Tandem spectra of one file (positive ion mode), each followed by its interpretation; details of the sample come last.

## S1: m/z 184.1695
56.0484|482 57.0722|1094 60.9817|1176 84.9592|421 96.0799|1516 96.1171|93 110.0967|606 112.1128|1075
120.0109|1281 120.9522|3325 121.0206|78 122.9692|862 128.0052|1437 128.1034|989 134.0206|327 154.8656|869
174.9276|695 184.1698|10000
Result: Best ion formula, uncertain: C11H22NO+. A better scan would help confirm this. It comes off at 13.1 min.

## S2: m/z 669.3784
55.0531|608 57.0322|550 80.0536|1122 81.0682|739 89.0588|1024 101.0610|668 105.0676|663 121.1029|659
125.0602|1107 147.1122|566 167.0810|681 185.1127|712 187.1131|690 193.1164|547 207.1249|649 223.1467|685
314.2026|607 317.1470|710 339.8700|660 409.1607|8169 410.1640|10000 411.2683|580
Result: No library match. No formula scored well. It comes off at 13.4 min.

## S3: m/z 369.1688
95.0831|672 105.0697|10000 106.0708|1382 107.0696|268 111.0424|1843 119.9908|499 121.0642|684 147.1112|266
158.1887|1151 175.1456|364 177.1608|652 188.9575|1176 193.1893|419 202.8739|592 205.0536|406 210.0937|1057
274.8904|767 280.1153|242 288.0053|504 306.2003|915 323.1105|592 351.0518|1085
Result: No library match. No formula scored well. It comes off at 13.4 min.

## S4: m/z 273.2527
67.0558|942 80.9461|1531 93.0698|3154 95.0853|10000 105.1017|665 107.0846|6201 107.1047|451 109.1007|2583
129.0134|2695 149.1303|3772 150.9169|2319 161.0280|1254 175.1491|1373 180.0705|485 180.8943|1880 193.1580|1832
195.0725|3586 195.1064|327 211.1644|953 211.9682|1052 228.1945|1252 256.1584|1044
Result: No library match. No formula scored well. Losses from the precursor: C2H7N to 228.1945. It comes off at 13.3 min.

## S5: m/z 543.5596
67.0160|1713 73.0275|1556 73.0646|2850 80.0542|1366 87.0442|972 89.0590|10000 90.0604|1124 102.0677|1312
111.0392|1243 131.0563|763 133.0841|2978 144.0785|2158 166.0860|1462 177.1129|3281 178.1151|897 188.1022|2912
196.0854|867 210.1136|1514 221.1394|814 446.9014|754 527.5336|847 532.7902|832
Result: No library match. No formula scored well. It comes off at 13.0 min.

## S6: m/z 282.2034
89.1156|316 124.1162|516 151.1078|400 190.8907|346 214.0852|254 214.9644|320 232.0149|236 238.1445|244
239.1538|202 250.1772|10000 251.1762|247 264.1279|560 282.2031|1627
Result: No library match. Tentative formulas, best first: C16H28NO3+ (score 0.14, explains 31%). Losses from the precursor: CH4O to 250.1772. It comes off at 13.2 min.

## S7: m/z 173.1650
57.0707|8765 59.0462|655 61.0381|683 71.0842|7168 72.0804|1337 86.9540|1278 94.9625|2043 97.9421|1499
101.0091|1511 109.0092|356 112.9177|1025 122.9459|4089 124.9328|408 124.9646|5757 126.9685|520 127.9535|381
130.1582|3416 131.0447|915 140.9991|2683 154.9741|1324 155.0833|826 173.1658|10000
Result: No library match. No formula scored well. Losses from the precursor: HNCO to 130.1582. It comes off at 13.5 min.

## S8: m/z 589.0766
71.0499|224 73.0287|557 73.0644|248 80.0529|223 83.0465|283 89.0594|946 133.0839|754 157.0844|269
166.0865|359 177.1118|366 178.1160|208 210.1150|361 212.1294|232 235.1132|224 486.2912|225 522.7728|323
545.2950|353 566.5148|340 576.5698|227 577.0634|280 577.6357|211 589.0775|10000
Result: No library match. No formula scored well. It comes off at 13.1 min.

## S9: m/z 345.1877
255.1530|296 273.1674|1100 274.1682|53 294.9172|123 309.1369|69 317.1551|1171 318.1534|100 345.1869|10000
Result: [M+Na]+ of C15H30O7; best candidate, uncertain: 2-[2-[2-(2-butoxyethoxy)ethoxy]ethoxy]ethyl ethyl carbonate, CCCCOCCOCCOCCOCCOC(=O)OCC. Another ion of the same compound would help confirm this. Confidence 0.60. It comes off at 13.2 min.

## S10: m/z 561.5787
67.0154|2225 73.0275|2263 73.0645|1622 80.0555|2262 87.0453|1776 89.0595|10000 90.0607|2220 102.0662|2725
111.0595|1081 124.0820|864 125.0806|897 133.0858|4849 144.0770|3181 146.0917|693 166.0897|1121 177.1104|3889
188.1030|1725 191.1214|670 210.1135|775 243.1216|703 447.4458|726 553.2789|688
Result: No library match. No formula scored well. It comes off at 13.1 min.

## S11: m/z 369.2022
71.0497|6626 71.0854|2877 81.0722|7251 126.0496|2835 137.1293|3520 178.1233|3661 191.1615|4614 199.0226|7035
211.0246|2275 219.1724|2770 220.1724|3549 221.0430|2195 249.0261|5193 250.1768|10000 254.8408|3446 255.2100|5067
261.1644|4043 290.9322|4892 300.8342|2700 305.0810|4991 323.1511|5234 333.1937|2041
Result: Best ion formula, uncertain: C21H30NaO4+. Another ion of the same compound would help confirm this. Much of the strong signal is not assigned to this ion. It comes off at 13.3 min.

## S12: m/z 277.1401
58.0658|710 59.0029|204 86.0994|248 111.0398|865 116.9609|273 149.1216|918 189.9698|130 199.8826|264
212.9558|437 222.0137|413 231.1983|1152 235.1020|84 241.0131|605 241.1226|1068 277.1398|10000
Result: Ion formula C14H22NaO4+; adduct and structure open. Another ion of the same compound would help confirm this. It comes off at 13.0 min.

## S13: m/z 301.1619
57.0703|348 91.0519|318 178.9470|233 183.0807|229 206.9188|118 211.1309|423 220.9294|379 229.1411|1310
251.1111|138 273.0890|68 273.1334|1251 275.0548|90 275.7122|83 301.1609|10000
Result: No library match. Tentative formulas, best first: C15H25O6+ (score 0.34, explains 55%). It comes off at 13.1 min.

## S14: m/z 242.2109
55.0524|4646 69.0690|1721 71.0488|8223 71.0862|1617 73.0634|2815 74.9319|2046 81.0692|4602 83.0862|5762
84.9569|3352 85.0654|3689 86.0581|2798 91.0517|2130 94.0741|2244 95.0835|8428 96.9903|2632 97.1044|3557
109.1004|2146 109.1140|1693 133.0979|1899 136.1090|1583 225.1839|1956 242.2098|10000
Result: Ion formula C14H28NO2+; adduct and structure open. It comes off at 13.3 min.

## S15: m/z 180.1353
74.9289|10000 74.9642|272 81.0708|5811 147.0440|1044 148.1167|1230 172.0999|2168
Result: Ion formula C9H19NNaO+; adduct and structure open. Another ion of the same compound would help confirm this. Much of the strong signal is not assigned to this ion. It comes off at 13.1 min.

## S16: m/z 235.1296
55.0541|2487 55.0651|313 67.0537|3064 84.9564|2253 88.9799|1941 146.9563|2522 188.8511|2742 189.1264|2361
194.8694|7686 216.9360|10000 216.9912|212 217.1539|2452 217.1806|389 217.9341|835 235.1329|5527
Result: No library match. No formula scored well. It comes off at 13.5 min.

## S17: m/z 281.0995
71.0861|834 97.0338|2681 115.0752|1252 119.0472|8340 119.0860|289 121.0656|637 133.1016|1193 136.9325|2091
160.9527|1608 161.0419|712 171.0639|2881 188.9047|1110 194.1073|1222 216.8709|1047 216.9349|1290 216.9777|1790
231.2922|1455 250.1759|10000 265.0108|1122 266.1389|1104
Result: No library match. No formula scored well. Losses from the precursor: C6H10O5 to 119.0472. It comes off at 13.4 min.

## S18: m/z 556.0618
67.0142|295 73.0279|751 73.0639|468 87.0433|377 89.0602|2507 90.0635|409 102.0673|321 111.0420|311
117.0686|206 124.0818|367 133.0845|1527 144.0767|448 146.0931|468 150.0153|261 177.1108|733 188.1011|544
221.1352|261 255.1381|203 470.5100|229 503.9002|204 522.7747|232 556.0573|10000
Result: Best ion formula, uncertain: C22H18Cl2F6N3O3+. A better scan would help confirm this. Confidence 0.86. It comes off at 13.0 min.
Candidates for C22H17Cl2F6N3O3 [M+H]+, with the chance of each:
Fluralaner, Cc1cc(C2=NOC(c3cc(Cl)cc(Cl)c3)(C(F)(F)F)C2)ccc1C(=O)NCC(O)=NCC(F)(F)F (0.31)
something else (0.69)

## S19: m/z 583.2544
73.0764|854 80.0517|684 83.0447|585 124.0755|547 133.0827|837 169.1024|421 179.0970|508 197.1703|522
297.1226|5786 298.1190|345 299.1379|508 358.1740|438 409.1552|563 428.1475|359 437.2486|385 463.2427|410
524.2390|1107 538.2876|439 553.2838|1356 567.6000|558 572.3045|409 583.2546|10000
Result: Best ion formula, uncertain: C33H35N4O6+. Confidence 0.80. It comes off at 13.5 min.
Candidates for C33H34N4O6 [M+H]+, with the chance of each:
C=CC1=C(C)C(=O)NC1=Cc1[nH]c(Cc2[nH]c3c(c2CCC(=O)O)C(C)C2=C(C=C)C(=O)NC2=C3)c(CCC(=O)O)c1C (0.07)
COc1cc2c(cc1OCCCOc1cc3c(cc1OC)C(=O)N1C=C(C4CC4)CC1C=N3)N=CC1CC(C)=CN1C2=O (0.05)
something else (0.88)

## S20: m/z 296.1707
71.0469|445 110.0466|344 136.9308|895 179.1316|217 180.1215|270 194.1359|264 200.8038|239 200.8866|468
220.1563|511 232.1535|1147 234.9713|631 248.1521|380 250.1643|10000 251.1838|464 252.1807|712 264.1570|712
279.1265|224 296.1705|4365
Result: Tentatively 3-methyl-2-(2,3,4,5,6-pentahydroxyhexylamino)pentanoic acid, CCC(C)C(NCC(O)C(O)C(O)C(O)CO)C(=O)O or a related isomer (C12H25NO7, [M+H]+). Confidence 0.59. It comes off at 13.3 min.
Candidates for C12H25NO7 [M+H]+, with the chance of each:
3-methyl-2-(2,3,4,5,6-pentahydroxyhexylamino)pentanoic acid, CCC(C)C(NCC(O)C(O)C(O)C(O)CO)C(=O)O (0.59)
something else (0.41)

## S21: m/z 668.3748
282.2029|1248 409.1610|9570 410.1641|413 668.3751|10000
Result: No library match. Tentative formulas, best first: C31H59NO12P+ (score 0.32, explains 75%). It comes off at 13.3 min.

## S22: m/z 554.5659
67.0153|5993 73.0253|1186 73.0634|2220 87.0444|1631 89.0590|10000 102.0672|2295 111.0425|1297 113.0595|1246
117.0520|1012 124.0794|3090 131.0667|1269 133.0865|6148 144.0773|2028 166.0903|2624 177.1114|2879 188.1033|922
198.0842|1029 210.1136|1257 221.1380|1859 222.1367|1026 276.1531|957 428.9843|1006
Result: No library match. No formula scored well. It comes off at 13.0 min.

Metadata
Source: Mus musculus
MS platform: 6545 Q-TOF LC/MS
Sample metadata: health: ARDS; material: bronchoalveolar lavage fluid; extract: chloroform-methanol-water (1:3:1); treatment: ARDS, LPS; latitude and longitude as deposited: 40.00 N, 83.02 W
Project: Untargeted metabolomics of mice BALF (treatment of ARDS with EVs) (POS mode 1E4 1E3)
